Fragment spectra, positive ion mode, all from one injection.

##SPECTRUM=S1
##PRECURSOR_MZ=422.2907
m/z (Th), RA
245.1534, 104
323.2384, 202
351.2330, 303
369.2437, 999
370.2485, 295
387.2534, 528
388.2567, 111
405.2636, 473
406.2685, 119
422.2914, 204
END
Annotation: [M+NH4]+ of C24H36O5; probably 3a-7,12-diketo-cholanic-acid, CC(CCC(=O)O)C1CCC2C3C(=O)CC4CC(O)CCC4(C)C3CC(=O)C12C or a near isomer. Likely class: Steroids and steroid derivatives. RT 254 s.
Possible structures for C24H36O5 [M+NH4]+ (probability): 38% 3a-7,12-diketo-cholanic-acid, CC(CCC(=O)O)C1CCC2C3C(=O)CC4CC(O)CCC4(C)C3CC(=O)C12C; 6% 3alpha-Hydroxy-1,7-dioxo-5beta-cholan-24-oic Acid, CC(CCC(=O)O)C1CCC2C3C(=O)CC4CC(O)CC(=O)C4(C)C3CCC12C; 3% CC12CCC(O)CC1CC(=O)C1(C)C2CC(=O)C2(C)C(CCCC(=O)O)CCC21; 53% not listed
Annotated peaks: 422.2914: precursor; 405.2636: C24H37O5+; 387.2534: C24H35O4+; 369.2437: C24H33O3+; 351.2330: C24H31O2+; 323.2384: C23H31O+; 245.1534: C16H21O2+

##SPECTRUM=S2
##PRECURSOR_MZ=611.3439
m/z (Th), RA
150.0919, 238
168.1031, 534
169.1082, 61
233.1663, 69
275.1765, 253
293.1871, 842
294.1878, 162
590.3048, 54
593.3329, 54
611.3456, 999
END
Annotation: C33H47N4O7+; most likely C33H46N4O7 as [M+H]+. No structure assigned. Likely class: Tetrapyrroles and derivatives. RT 255 s.
Annotated peaks: 611.3456: precursor; 593.3329: C33H45N4O6+; 293.1871: C16H25N2O3+; 275.1765: C16H23N2O2+; 233.1663: C14H21N2O+; 168.1031: C9H14NO2+; 150.0919: C9H12NO+

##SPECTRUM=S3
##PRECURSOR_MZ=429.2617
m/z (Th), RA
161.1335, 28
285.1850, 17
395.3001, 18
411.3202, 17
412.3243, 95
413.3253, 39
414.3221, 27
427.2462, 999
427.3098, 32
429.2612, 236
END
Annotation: Tentative composition C24H38NaO5+. RT 255 s.

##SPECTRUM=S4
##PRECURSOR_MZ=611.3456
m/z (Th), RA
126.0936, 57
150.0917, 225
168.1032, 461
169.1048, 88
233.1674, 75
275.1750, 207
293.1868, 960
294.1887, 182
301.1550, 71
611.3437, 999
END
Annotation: C33H47N4O7+; most likely C33H46N4O7 as [M+H]+. No structure assigned. Likely class: Tetrapyrroles and derivatives. This scan alone may not settle the call. RT 256 s.
Annotated peaks: 611.3437: precursor; 301.1550: C17H21N2O3+; 293.1868: C16H25N2O3+; 275.1750: C16H23N2O2+; 233.1674: C14H21N2O+; 168.1032: C9H14NO2+; 150.0917: C9H12NO+

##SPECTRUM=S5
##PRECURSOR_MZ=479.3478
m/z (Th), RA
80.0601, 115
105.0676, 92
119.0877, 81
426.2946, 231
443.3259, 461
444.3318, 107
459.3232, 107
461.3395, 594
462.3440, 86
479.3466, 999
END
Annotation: Neutral losses: H2O to 461.3395. RT 256 s.

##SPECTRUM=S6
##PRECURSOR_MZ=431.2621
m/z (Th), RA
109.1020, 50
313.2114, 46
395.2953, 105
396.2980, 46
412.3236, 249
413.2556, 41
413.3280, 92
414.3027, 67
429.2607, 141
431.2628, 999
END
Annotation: Tentative composition C20H40NaO8+. Another ion of the same compound would help confirm this. RT 257 s.

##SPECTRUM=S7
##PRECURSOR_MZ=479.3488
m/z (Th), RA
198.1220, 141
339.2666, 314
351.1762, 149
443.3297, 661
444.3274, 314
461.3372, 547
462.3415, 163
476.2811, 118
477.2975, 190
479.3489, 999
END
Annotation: Ion formula C27H47N2O5+; adduct and structure open. RT 258 s.

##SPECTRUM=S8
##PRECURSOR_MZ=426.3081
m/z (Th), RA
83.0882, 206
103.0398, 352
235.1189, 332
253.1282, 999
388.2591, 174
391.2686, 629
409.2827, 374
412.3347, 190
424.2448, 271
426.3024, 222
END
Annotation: Candidate ion formulas, none certain: C20H44NO8+ (35% of fragment height). Neutral losses: NH3 to 409.2827. Fragments with one fitting formula: 103.0398 C4H7O3+. RT 258 s.

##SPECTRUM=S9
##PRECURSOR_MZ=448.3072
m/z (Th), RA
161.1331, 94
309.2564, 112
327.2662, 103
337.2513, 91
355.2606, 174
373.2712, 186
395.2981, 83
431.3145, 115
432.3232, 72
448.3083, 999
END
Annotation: Ion formula C26H42NO5+; adduct and structure open. RT 259 s.

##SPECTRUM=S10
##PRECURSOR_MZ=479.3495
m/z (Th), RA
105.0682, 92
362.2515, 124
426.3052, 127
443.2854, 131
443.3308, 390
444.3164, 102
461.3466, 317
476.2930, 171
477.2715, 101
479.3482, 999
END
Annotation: Tentative composition C27H47N2O5+. This scan alone may not settle the call. RT 259 s.

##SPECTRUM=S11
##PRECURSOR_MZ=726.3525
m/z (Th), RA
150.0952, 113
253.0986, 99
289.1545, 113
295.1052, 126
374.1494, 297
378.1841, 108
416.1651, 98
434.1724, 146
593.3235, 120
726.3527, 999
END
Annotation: No confident match or formula. RT 259 s.

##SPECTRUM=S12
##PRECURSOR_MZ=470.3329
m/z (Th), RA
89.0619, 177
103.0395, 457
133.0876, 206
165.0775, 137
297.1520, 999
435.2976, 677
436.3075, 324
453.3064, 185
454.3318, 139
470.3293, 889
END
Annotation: Neutral losses: NH3 to 453.3064, H2O + NH3 to 435.2976. Fragments with one fitting formula: 133.0876 C6H13O3+, 103.0395 C4H7O3+. RT 260 s.

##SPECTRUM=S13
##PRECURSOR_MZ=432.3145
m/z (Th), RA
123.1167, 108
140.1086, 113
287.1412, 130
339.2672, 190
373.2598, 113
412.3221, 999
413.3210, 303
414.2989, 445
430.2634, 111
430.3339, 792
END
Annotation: Ion formula C26H42NO4+; adduct and structure open. This scan alone may not settle the call. RT 260 s.

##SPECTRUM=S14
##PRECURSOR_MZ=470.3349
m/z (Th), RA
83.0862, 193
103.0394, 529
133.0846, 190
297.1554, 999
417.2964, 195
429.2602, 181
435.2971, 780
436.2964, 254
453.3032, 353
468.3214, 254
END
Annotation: Fragments with one fitting formula: 103.0394 C4H7O3+, 83.0862 C6H11+. RT 261 s.

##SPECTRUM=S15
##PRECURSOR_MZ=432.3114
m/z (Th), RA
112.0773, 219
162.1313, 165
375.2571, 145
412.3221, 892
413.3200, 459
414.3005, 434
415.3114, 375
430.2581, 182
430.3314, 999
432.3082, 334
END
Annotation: Tentative composition C26H42NO4+. RT 261 s.

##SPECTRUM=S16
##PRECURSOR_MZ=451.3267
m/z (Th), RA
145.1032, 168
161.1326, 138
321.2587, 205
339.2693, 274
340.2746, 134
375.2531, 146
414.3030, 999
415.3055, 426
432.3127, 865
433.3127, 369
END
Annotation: Fragments with one fitting formula: 161.1326 C12H17+. RT 261 s.

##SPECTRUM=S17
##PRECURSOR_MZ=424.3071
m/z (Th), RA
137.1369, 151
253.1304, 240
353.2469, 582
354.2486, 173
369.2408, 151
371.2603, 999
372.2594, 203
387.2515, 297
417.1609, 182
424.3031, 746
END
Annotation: Not annotated. RT 261 s.

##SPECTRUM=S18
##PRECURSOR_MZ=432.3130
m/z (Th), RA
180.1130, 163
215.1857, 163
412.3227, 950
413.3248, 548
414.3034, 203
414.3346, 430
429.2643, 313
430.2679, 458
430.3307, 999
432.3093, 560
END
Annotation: Neutral losses: H2O to 414.3034. RT 262 s.

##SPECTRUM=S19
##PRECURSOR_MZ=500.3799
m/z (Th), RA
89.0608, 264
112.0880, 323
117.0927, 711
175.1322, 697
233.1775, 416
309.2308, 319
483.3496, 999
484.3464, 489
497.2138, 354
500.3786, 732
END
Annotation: Tentative composition C24H54NO9+. RT 263 s.

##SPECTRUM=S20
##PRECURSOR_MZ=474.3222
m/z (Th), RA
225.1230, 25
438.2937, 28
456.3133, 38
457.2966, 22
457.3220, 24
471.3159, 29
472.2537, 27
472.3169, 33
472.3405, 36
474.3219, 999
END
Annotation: Tentative composition C28H44NO5+. RT 263 s.

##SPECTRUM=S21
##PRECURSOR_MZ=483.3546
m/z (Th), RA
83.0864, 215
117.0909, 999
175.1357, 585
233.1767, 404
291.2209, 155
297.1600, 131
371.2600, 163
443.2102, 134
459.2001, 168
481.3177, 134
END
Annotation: Likely PPG (8), CC(O)COC(C)COC(C)COC(C)COC(C)COC(C)COC(C)COC(C)CO (C24H50O9, [M+H]+). RT 264 s.

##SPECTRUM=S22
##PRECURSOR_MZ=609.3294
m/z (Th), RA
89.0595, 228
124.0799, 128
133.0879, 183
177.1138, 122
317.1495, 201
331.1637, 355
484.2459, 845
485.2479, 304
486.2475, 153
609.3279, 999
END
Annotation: C33H45N4O7+; most likely C33H44N4O7 as [M+H]+. No structure assigned. This scan alone may not settle the call. RT 264 s.
Annotated peaks: 609.3279: precursor; 484.2459: C26H34N3O6+; 331.1637: C13H23N4O6+; 317.1495: C17H21N2O4+

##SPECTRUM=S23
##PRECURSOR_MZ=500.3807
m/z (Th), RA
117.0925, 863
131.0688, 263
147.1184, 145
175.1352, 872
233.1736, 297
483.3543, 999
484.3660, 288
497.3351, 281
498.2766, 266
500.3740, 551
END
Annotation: Neutral losses: NH3 to 483.3543. Fragments with one fitting formula: 147.1184 C11H15+, 117.0925 C6H13O2+. RT 264 s.

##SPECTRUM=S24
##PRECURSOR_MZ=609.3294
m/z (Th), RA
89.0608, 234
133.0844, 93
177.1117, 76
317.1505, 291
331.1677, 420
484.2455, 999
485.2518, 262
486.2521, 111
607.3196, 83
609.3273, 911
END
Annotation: C33H45N4O7+; most likely C33H44N4O7 as [M+H]+. No structure assigned. Likely class: Tetrapyrroles and derivatives. RT 264 s.
Annotated peaks: 609.3273: precursor; 484.2455: C26H34N3O6+; 331.1677: C18H23N2O4+; 317.1505: C17H21N2O4+

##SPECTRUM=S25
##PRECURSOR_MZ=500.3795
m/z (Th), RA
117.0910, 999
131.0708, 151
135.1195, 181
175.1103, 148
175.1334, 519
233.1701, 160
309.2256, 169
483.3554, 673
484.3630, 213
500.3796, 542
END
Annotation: [M+NH4]+ of C24H50O9; best candidate, uncertain: PPG (8), CC(O)COC(C)COC(C)COC(C)COC(C)COC(C)COC(C)COC(C)CO. Likely class: Organooxygen compounds. RT 265 s.
Possible structures for C24H50O9 [M+NH4]+ (probability): 60% PPG (8), CC(O)COC(C)COC(C)COC(C)COC(C)COC(C)COC(C)COC(C)CO; 40% not listed
Annotated peaks: 500.3796: precursor; 483.3554: C24H51O9+; 175.1334: C9H19O3+; 131.0708: C6H11O3+; 117.0910: C6H13O2+

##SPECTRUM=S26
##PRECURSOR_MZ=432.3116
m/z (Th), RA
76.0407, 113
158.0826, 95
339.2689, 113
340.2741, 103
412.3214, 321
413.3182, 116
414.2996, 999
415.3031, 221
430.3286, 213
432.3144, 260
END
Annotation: Ion formula C26H42NO4+; adduct and structure open. RT 266 s.

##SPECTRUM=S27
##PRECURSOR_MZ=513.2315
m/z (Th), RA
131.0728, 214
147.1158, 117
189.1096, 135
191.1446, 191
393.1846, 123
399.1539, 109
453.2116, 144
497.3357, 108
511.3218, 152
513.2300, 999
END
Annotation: Neutral losses: C2H4O2 to 453.2116. RT 266 s.

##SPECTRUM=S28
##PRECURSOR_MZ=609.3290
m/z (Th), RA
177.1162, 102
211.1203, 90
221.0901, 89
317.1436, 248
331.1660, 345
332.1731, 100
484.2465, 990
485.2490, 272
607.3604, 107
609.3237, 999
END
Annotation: No confident match or formula. RT 266 s.

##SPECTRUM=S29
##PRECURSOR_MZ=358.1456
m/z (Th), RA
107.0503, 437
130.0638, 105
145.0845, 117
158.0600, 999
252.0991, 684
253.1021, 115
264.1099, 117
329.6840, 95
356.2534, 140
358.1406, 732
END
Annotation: Fragments with one fitting formula: 107.0503 C7H7O+. RT 266 s.

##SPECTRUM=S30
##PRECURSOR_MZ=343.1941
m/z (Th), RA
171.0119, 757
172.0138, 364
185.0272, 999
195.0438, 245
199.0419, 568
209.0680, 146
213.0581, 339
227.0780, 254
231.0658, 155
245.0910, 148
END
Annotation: Tentative composition C18H31O4S+. RT 268 s.

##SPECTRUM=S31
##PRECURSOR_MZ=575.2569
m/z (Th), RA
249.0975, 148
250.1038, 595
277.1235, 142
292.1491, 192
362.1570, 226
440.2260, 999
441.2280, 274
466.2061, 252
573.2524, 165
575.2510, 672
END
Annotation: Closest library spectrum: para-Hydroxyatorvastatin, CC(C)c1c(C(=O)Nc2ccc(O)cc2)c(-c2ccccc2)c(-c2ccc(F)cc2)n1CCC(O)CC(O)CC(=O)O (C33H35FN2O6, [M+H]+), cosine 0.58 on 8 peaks; too weak to name it. RT 270 s.

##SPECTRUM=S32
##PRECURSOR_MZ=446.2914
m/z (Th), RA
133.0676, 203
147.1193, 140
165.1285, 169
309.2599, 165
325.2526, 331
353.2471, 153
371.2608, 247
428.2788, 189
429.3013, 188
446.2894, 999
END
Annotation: Tentative composition C26H40NO5+. RT 272 s.

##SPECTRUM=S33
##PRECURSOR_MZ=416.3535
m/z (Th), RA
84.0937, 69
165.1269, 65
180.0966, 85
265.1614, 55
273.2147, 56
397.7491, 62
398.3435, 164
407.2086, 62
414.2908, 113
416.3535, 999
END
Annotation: Ion formula C27H46NO2+; adduct and structure open. RT 273 s.

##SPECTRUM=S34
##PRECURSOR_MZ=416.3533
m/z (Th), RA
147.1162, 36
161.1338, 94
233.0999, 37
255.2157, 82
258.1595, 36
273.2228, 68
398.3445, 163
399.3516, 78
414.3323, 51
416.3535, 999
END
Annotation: [M+H]+ of C27H45NO2; best candidate, uncertain: Tomatidine, CC1CCC2(NC1)OC1CC3C4CCC5CC(O)CCC5(C)C4CCC3(C)C1C2C. RT 274 s.

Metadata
Organism: Homo sapiens
Mass spectrometer: maXis
Study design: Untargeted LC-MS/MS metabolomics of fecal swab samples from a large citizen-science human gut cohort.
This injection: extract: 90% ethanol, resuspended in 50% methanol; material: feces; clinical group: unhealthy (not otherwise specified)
Title: AmericanGut3K dataset
Accession: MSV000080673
